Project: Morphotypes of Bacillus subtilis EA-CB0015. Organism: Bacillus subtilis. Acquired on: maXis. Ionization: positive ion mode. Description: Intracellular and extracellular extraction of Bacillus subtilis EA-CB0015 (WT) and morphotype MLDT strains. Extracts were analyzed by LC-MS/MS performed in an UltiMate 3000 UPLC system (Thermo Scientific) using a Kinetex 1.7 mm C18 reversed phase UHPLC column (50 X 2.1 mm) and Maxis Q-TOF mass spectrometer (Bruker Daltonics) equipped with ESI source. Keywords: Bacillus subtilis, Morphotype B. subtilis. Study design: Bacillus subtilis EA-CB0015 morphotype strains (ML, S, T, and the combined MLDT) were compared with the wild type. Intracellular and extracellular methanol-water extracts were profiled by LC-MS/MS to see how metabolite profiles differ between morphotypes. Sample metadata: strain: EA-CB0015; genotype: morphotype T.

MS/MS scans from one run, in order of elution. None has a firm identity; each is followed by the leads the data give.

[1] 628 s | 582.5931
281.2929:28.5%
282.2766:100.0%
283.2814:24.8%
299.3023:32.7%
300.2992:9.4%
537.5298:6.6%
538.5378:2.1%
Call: Best ion formula, uncertain: C36H76N3O2+. This scan alone may not settle the call.

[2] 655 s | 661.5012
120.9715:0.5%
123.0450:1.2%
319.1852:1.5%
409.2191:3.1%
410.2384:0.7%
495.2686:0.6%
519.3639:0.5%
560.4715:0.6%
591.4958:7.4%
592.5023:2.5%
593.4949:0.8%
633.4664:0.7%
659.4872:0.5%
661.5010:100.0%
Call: Formula candidates: C35H69N2O9+ (score 0.10, explains 84%). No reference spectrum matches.

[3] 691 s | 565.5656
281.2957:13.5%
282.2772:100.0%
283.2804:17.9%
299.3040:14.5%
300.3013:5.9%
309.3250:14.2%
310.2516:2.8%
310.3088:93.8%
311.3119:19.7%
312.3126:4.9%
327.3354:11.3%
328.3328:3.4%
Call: Composition C36H73N2O2+; not identified further. Likely class: Fatty Acyls. Confidence 1.00.
Peaks: 327.3354 = C20H43N2O+; 310.3088 = C20H40NO+; 309.3250 = C20H41N2+; 299.3040 = C18H39N2O+; 281.2957 = C18H37N2+
